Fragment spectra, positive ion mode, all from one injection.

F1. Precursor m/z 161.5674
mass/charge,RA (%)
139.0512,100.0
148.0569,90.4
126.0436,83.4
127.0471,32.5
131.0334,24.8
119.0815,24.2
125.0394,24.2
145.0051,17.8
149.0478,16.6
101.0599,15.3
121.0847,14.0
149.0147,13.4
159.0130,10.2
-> No annotation. RT 128 s.

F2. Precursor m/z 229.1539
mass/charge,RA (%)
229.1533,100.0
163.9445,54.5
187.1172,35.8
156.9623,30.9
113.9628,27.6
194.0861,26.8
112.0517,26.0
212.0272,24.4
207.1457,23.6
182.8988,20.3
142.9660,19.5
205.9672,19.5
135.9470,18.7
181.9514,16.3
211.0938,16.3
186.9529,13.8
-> Tentative composition C11H21N2O3+. A better scan would help confirm this. Much of the strong signal is not assigned to this ion. RT 62 s.

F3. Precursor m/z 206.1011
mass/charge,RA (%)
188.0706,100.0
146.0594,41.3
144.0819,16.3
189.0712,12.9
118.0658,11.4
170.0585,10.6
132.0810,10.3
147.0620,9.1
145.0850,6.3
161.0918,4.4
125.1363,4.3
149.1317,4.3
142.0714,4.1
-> Fragments with one fitting formula: 132.0810 C9H10N+, 118.0658 C8H8N+. RT 85 s.

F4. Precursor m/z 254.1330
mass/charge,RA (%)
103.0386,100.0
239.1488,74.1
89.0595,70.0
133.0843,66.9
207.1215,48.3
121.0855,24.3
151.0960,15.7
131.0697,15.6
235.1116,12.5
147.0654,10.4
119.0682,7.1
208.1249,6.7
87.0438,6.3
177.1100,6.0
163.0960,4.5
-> Fragments with one fitting formula: 121.0855 C5H13O3+, 103.0386 C4H7O3+, 89.0595 C4H9O2+, 87.0438 C4H7O2+. Possible markers: 89.0595 (polyethylene glycol unit). RT 109 s.

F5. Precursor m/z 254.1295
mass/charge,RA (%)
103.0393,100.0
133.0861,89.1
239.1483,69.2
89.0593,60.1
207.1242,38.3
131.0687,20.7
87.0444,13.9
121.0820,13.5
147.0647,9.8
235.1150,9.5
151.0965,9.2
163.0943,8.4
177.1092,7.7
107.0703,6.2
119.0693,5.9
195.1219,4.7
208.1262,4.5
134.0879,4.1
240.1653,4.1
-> Unknown. RT 109 s.

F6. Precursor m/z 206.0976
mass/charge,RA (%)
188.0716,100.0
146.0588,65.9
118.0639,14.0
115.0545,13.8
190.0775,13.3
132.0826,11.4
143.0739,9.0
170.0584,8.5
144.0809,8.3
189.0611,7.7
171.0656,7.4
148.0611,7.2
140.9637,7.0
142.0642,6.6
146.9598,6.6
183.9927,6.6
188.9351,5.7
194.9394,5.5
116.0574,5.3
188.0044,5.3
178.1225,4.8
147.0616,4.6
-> Tentative composition C15H12N+. Possibly formed in the source. Much of the strong signal is not assigned to this ion. RT 83 s.

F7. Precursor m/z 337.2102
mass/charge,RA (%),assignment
180.0994,100.0,C8H15NNaO2+ loss of C8H15NO2
335.1660,30.8,
181.1031,15.3,
171.1381,11.7,C10H19O2+ loss of C6H11N2NaO2
213.0095,9.9,
274.1465,9.2,
307.2116,9.0,
303.1374,8.8,
206.0978,7.4,
126.0520,7.2,C4H9NNaO2+
183.0900,7.2,
292.1479,7.0,
126.1268,6.7,C8H16N+
191.0509,6.7,
216.0106,6.5,
335.1196,6.5,
218.0814,6.1,
158.1154,5.8,
131.0642,5.6,
179.9977,5.6,
296.0157,5.6,
198.1396,5.4,
-> Tentative composition C16H30N2NaO4+. A better scan would help confirm this. (p = 0.80). RT 136 s.

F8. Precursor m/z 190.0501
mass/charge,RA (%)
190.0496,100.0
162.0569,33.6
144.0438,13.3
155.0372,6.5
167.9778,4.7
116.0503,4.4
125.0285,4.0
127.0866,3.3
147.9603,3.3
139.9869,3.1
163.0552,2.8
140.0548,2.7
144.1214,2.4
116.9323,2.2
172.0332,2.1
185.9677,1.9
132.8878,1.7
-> The ion is C10H8NO3+. A better scan would help confirm this. RT 112 s.

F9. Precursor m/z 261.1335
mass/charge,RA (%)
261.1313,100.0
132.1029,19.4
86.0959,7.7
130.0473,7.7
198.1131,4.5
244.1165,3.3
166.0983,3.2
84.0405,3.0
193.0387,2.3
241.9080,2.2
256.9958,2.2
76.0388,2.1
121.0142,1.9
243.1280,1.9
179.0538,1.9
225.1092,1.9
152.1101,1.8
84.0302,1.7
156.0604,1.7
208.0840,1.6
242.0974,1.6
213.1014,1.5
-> Fragments with one fitting formula: 86.0959 C5H12N+, 76.0388 C2H6NO2+. Possible markers: 86.0959 (leucine or isoleucine immonium). RT 102 s.

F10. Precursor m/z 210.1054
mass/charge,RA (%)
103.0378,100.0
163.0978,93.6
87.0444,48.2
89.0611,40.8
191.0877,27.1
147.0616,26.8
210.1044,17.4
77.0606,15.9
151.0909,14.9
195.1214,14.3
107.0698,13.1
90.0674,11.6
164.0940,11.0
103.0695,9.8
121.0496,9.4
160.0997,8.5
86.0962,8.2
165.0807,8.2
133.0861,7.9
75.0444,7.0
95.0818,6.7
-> Fragments with one fitting formula: 133.0861 C6H13O3+, 103.0378 C4H7O3+. RT 57 s.

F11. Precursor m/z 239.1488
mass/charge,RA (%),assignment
239.1473,100.0,C10H23O6+ (precursor)
133.0861,94.1,C6H13O3+ (piece *CCOCCOCCO)
89.0596,86.6,C4H9O2+ (piece *CCOCCO)
177.1115,15.4,C8H17O4+ (piece *CCOCCOCCOCCO)
151.1012,13.2,
155.9743,13.2,
195.1238,12.9,
151.0742,7.3,C9H11O2+ loss of CH12O4
188.0818,7.1,
87.0432,6.6,C4H7O2+ loss of C6H16O4
167.0976,5.9,
134.0965,5.6,
140.0639,5.6,
184.0574,5.6,
198.0586,5.4,
152.9550,4.9,
185.0137,4.9,
196.1255,4.9,
178.0794,4.4,
-> [M+H]+ of C10H22O6, probably pentaethylene glycol, OCCOCCOCCOCCOCCO. Class: Organooxygen compounds. A better scan would help confirm this. (p = 0.86). RT 104 s.
Chance of each structure for C10H22O6 [M+H]+: 0.86 pentaethylene glycol, OCCOCCOCCOCCOCCO | 0.14 other

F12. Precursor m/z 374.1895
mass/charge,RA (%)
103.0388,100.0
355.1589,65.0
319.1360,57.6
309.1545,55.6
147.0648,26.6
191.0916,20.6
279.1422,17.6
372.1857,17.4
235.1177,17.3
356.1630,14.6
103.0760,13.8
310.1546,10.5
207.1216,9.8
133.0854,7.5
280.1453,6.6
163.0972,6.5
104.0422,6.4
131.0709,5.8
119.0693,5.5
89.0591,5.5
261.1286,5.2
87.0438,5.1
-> Fragments with one fitting formula: 131.0709 C6H11O3+, 119.0693 C5H11O3+, 103.0760 C5H11O2+, 103.0388 C4H7O3+, 89.0591 C4H9O2+, 87.0438 C4H7O2+. RT 143 s.

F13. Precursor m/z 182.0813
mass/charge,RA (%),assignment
164.0712,100.0,C9H10NO2+ loss of H2O
182.0813,14.9,C9H12NO3+ (precursor)
136.0740,13.9,
131.9704,12.1,
113.9613,10.4,
159.9689,10.2,
176.9864,10.2,
141.9558,10.0,
165.0717,9.1,
111.9689,6.9,
133.0443,6.5,
164.1435,6.5,
147.1050,5.6,
163.0844,5.4,
97.9680,4.8,
161.0013,4.8,
123.0664,4.3,
142.9781,4.3,
-> Likely formula C9H11NO3 ([M+H]+, ion C9H12NO3+). A better scan would help confirm this. (p = 0.92). RT 138 s.

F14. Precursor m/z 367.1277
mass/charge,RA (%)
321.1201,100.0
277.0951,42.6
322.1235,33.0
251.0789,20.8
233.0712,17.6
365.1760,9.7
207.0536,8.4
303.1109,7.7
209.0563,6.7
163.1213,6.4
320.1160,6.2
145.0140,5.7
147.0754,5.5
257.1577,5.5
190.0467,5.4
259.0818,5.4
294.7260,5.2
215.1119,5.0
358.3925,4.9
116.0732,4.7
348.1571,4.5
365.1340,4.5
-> Tentative composition C20H19N2O5+. A better scan would help confirm this. RT 128 s.

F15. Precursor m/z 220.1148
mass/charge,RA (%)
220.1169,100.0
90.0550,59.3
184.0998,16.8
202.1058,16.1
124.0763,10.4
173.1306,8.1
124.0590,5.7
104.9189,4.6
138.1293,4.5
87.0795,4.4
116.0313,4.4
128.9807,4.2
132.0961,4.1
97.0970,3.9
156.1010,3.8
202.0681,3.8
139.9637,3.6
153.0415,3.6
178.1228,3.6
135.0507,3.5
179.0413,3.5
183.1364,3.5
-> No confident match or formula. RT 56 s.

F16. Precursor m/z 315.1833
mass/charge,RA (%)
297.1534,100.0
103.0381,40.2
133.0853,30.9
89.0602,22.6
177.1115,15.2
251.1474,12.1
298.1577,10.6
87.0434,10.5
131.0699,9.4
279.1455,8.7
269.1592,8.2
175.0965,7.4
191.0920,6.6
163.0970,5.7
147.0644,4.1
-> Probably not a sample metabolite as such: magnesium adduct ion, MgC15H31O3S+. (p = 0.50). RT 130 s.

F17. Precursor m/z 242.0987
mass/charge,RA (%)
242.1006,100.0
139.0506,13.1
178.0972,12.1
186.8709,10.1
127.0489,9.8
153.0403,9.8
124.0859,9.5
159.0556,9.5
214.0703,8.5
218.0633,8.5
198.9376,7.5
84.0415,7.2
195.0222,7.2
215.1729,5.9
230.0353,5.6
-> Tentative composition C9H17NNaO5+. This ion alone may not settle the call. RT 50 s.

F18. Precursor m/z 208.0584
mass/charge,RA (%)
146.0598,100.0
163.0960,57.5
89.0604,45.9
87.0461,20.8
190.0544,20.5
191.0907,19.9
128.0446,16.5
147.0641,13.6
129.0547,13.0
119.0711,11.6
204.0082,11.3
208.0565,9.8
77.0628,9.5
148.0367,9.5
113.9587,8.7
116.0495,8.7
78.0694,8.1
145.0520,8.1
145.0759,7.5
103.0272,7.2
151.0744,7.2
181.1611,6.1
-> Fragments with one fitting formula: 129.0547 C6H9O3+, 89.0604 C4H9O2+. Possible markers: 89.0604 (polyethylene glycol unit). RT 57 s.

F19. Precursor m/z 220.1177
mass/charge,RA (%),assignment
220.1182,100.0,C9H18NO5+ (precursor)
202.1079,31.3,C9H16NO4+ loss of H2O
90.0548,27.1,C3H8NO2+ loss of C6H10O3
184.0991,7.8,
116.0345,5.6,C4H6NO3+ (piece *C(=O)NCCC(=O)O)
132.1013,5.5,C6H14NO2+ loss of C3H4O3
190.0803,5.4,
218.1167,4.1,
175.0304,3.9,
166.0910,3.6,
173.0977,3.5,
201.1258,3.4,
183.0853,3.3,
92.9727,3.1,
98.0220,3.1,
123.0228,3.1,
91.0561,3.0,
159.1156,3.0,
209.0623,3.0,
87.0806,2.8,C5H11O+ loss of C4H7NO4
100.9975,2.8,
124.0791,2.8,
-> [M+H]+ of C9H17NO5, probably pantothenic acid, CC(C)(CO)C(O)C(=O)NCCC(=O)O. Class: Organooxygen compounds. A better scan would help confirm this. (p = 0.86). RT 54 s.
Chance of each structure for C9H17NO5 [M+H]+: 0.86 pantothenic acid, CC(C)(CO)C(O)C(=O)NCCC(=O)O | 0.14 other

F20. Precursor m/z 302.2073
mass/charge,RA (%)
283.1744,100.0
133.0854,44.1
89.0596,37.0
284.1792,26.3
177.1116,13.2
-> Probably not a sample metabolite as such: magnesium adduct ion, MgC16H31O2Na+. (p = 0.53). RT 129 s.

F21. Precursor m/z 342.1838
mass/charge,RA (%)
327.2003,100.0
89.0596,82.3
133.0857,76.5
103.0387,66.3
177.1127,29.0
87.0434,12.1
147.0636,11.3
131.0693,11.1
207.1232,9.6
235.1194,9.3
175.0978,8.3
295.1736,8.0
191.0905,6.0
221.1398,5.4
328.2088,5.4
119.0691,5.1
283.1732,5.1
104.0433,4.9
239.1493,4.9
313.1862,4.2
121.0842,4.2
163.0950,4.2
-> Probably not a sample metabolite as such: magnesium adduct ion, MgC18H28N3S+. (p = 0.64). RT 142 s.

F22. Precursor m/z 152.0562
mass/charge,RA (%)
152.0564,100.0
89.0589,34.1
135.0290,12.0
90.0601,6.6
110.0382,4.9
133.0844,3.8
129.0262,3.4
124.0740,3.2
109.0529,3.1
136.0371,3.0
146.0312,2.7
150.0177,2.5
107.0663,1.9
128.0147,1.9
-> The ion is C5H6N5O+. RT 31 s.

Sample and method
Organism: Homo sapiens
Instrument: maXis impact HD
Study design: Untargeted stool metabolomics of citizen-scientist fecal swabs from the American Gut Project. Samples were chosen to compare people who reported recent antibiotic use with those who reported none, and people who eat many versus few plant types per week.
Extract: 90% ethanol-water
Material: stool (fecal swab)
Method: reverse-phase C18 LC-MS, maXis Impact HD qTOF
Study: American Gut Phase 1 - Metabolomics
Repository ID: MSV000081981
